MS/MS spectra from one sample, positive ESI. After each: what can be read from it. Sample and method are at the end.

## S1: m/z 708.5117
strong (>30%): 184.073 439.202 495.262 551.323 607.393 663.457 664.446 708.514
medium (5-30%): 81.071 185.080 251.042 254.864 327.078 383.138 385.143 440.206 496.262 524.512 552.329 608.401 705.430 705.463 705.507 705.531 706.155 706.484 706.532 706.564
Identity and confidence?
Losses from the precursor: C2H7N to 663.457. Eluted at 11.6 min.

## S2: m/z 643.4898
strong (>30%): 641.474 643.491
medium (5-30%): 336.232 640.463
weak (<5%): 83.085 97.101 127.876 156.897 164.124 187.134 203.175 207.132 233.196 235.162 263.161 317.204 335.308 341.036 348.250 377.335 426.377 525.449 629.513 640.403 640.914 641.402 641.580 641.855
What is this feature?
Tentative composition C38H68NaO6+. This scan alone may not settle the call. Eluted at 11.6 min.

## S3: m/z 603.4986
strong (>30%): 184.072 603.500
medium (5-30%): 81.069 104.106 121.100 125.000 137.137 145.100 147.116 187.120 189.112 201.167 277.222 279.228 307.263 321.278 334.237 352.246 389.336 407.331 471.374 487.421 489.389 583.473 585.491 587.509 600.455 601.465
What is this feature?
Losses from the precursor: H2O to 585.491. Fragments with one fitting formula: 81.069 C6H9+. Eluted at 11.6 min.

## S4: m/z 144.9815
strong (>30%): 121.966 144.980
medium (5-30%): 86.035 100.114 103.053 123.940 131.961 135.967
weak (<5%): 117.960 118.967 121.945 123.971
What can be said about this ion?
Reads as inorganic or metal-containing ion. Confidence 0.80. Eluted at 11.6 min.

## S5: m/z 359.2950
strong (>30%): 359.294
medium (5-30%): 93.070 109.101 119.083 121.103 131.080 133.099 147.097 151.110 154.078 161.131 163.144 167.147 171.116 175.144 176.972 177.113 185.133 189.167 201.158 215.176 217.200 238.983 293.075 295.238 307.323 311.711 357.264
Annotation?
Tentative composition C24H39O2+. This scan alone may not settle the call. Eluted at 11.6 min.

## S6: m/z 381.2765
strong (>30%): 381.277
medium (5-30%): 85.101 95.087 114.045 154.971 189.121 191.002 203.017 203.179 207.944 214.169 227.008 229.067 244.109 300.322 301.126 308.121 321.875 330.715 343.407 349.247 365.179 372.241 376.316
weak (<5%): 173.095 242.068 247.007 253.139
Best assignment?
Tentative composition C24H38NaO2+. This ion alone may not settle the call. Eluted at 11.7 min.

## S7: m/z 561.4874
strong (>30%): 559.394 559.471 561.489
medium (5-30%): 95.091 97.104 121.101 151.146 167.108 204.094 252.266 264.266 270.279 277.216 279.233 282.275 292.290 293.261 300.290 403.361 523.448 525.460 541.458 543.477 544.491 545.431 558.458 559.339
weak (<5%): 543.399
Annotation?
Tentative composition C36H65O4+. Eluted at 11.7 min.

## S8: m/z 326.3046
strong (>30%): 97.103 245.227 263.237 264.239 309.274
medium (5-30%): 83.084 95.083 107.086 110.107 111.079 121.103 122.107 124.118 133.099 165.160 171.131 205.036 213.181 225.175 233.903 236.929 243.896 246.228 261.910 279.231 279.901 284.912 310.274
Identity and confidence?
Composition C20H40NO2+; not identified further. Some main peaks are unassigned, so the spectrum may be mixed. Eluted at 11.7 min.

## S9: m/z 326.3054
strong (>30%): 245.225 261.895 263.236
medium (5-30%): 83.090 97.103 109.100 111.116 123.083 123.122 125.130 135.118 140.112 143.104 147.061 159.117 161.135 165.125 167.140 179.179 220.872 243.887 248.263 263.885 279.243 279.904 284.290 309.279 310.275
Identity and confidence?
Composition C20H40NO2+; not identified further. Some main peaks are unassigned, so the spectrum may be mixed. Eluted at 11.7 min.

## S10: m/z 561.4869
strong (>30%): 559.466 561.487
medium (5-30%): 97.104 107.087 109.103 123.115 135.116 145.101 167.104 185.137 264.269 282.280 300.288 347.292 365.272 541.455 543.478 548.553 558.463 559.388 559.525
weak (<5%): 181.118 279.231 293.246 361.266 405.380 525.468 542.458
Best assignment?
Tentative composition C36H65O4+. Eluted at 11.8 min.

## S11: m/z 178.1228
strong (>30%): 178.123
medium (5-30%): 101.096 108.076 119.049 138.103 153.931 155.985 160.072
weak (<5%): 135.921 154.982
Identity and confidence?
Tentative composition C11H16NO+. Eluted at 11.8 min.

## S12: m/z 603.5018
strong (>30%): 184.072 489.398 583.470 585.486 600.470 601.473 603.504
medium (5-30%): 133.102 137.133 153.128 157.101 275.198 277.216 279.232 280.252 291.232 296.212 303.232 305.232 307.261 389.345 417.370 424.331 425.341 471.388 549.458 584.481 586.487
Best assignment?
Fragments with one fitting formula: 157.101 C12H13+, 137.133 C10H17+. Eluted at 11.8 min.

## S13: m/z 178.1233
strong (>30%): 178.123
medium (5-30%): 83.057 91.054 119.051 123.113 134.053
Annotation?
Composition C11H16NO+; not identified further. This scan alone may not settle the call. Eluted at 11.8 min.

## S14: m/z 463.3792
strong (>30%): 463.378 [precursor]
medium (5-30%): 125.059 [C7H9O2+] 127.075 [C7H11O2+] 139.074 151.076 [C9H11O2+] 347.335 417.373 [C28H49O2+] 445.367 [C29H49O3+] 446.377 [C29H50O3+•]
weak (<5%): 83.085 [C6H11+] 85.103 95.086 [C7H11+] 111.120 149.054 163.076 [C10H11O2+] 167.067 177.088 178.093 189.131 219.148 264.270 301.291 319.300 [C22H39O+] 348.333 427.355 461.208 461.270 461.314
What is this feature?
Composition C29H51O4+; not identified further. This scan alone may not settle the call. Confidence 0.92. Eluted at 11.9 min.
Ranked candidates for C29H50O4 [M+H]+: Alpha-Tocospiro A, CC(=O)C1(O)C(C)=C(C)C(=O)C12CCC(C)(CCCC(C)CCCC(C)CCCC(C)C)O2, p=17% | CC1=C2CCC(C)(CCCC(C)CCCC(C)CCCC(C)C)OC23OC3(C)C(C)(O)C1=O, p=5% | CC(=O)C12OC(C)(CCCC(C)CCCC(C)CCCC(C)C)CCC1(O)C(=O)C(C)=C2C, p=4% | none of these, p=74%

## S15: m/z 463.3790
strong (>30%): 463.378 [precursor]
medium (5-30%): 125.059 [C7H9O2+] 127.075 [C7H11O2+] 139.075 [C8H11O2+] 177.091 [C11H13O2+] 417.374 [C28H49O2+] 445.366 [C29H49O3+]
weak (<5%): 83.088 85.102 [C6H13+] 95.086 [C7H11+] 109.066 111.116 [C8H15+] 123.081 [C8H11O+] 151.075 [C9H11O2+] 163.076 [C10H11O2+] 167.071 [C9H11O3+] 189.166 291.227 319.299 [C22H39O+] 347.336 348.330 373.306 385.335 399.356 400.375 418.374 446.376 [C29H50O3+•] 461.352
Identity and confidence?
Likely formula C29H50O4 ([M+H]+, ion C29H51O4+). Confidence 0.85. Eluted at 11.9 min.
Ranked candidates for C29H50O4 [M+H]+: Alpha-Tocospiro A, CC(=O)C1(O)C(C)=C(C)C(=O)C12CCC(C)(CCCC(C)CCCC(C)CCCC(C)C)O2, p=15% | CC(=O)C12OC(C)(CCCC(C)CCCC(C)CCCC(C)C)CCC1(O)C(=O)C(C)=C2C, p=9% | CC1=C(CCC(C)(O)CCCC(C)CCCC(C)CCCC(C)C)C(=O)C2(C)OC2(C)C1=O, p=5% | CC1=C(C)C(=O)C2(C)OC(C)(CCCC(C)CCCC(C)CCCC(C)C)CCC2(O)C1=O, p=4% | CC1=C(C)C(=O)C2(CCC(C)(O)CCCC(C)CCCC(C)CCCC(C)C)OC2(C)C1=O, p=4% | none of these, p=63%

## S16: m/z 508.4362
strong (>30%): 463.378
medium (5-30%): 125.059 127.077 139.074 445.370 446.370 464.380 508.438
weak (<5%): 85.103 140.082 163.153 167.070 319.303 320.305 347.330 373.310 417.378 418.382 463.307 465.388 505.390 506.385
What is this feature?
Candidate ion formulas, none certain: C31H58NO4+ (score 0.20, explains 27%). Losses from the precursor: C2H7N to 463.378. Eluted at 11.9 min.

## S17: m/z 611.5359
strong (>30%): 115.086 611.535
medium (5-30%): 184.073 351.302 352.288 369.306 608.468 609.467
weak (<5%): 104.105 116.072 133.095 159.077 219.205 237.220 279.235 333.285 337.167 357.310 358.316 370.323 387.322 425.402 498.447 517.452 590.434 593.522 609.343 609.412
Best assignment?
Fragments with one fitting formula: 159.077 C6H11N2O3+, 115.086 C5H11N2O+. Eluted at 11.9 min.

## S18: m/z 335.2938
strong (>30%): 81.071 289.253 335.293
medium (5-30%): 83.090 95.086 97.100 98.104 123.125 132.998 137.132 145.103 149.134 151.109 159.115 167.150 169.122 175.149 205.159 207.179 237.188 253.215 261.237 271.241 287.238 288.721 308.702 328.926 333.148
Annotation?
Tentative composition C22H39O2+. Eluted at 11.9 min.

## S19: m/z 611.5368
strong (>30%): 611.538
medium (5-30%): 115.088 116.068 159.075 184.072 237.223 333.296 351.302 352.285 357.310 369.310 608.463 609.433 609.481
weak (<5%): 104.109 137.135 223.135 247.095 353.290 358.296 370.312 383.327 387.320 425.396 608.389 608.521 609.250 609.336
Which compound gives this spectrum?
Tentative composition C36H71N2O5+. Eluted at 12.0 min.

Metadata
Source: Mus musculus
Acquired on: maXis
Preparation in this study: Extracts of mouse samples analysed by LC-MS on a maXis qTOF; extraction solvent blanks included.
Dataset: Steatohepatitis progresses to cancer via immunosuppression of HCC
Keywords: HCC, NAFLD, NASH
